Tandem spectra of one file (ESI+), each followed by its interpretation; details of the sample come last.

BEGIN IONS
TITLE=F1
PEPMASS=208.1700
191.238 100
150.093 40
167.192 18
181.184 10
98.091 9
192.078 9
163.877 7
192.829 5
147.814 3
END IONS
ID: Tentative composition C13H22NO+. Possibly formed in the source. Much of the strong signal is not assigned to this ion. RT = 89.8 min

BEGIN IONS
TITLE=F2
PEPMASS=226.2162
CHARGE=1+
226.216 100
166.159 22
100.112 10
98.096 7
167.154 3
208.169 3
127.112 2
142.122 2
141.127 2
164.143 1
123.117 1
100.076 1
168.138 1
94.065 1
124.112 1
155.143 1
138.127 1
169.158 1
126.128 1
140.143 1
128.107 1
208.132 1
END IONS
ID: Likely formula C14H27NO ([M+H]+, ion C14H28NO+). RT = 89.9 min.
Fragment ions: 94.065 C6H8N+; 98.096 C6H12N+; 100.076 C5H10NO+; 100.112 C6H14N+; 123.117 C9H15+; 124.112 C8H14N+; 127.112 C8H15O+; 138.127 C9H16N+; 141.127 C9H17O+; 142.122 C8H16NO+; 155.143 C10H19O+; 164.143 C11H18N+; 166.159 C11H20N+; 168.138 C10H18NO+; 226.216 C14H28NO+ (precursor)

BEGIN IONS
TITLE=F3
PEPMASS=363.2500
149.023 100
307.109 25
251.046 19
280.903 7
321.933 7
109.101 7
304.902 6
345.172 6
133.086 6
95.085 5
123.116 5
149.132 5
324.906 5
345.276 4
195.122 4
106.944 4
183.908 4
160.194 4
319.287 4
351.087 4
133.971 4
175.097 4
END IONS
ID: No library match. Formula: undetermined. Low-mass fragments fit 123.116 C9H15+, 109.101 C8H13+, 95.085 C7H11+. RT = 89.9 min

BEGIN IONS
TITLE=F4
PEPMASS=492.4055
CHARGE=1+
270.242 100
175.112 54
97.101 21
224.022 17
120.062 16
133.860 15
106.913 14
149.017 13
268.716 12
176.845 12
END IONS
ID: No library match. Candidate ion formulas, none certain: C30H54NO4+ (score 0.16, explains 45%). Low-mass fragments fit 97.101 C7H13+. RT = 90.0 min

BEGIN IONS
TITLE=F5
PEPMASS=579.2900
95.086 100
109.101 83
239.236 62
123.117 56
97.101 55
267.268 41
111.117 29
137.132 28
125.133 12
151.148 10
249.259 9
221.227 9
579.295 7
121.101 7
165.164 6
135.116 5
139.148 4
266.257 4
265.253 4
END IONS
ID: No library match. Candidate ion formulas, none certain: C29H43N2O10+ (score 0.10, explains 98%); C32H44NaO8+ (score 0.10, explains 98%). Low-mass fragments fit 165.164 C12H21+, 151.148 C11H19+, 137.132 C10H17+, 135.116 C10H15+, 125.133 C9H17+, 123.117 C9H15+, 121.101 C9H13+, 111.117 C8H15+, 109.101 C8H13+, 97.101 C7H13+, 95.086 C7H11+. RT = 90.1 min

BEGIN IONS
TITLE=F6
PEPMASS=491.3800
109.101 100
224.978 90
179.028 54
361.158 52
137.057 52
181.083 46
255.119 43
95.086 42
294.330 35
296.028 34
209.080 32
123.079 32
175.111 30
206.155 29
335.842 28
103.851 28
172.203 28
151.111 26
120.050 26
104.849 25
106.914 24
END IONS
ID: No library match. Formula: undetermined. Low-mass fragments fit 109.101 C8H13+, 95.086 C7H11+. RT = 90.1 min

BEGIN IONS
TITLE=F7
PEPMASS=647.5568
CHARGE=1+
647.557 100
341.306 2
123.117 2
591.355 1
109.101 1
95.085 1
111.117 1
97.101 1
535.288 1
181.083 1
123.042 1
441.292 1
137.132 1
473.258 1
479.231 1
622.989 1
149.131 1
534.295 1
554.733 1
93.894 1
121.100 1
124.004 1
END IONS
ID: Tentative composition C39H76NaO5+. This ion alone may not settle the call. RT = 90.1 min.
Fragment ions: 95.085 C7H11+; 97.101 C7H13+; 109.101 C8H13+; 111.117 C8H15+; 121.100 C9H13+; 123.042 C5H8NaO2+; 123.117 C9H15+; 137.132 C10H17+; 149.131 C11H17+; 181.083 C8H14NaO3+; 341.306 C21H41O3+; 647.557 C39H76NaO5+ (precursor)

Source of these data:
Organism: Mus musculus; MERS coronavirus
Acquired on: LTQ Orbitrap Velos
Strain: C57BL/6J-hDPP4
Method: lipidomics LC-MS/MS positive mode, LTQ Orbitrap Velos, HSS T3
Treatment: icMERS-CoV MA1 infection, 5x10^6 pfu
Dose: 5x10^6 pfu
Material: lung
Time: day 4
Dataset: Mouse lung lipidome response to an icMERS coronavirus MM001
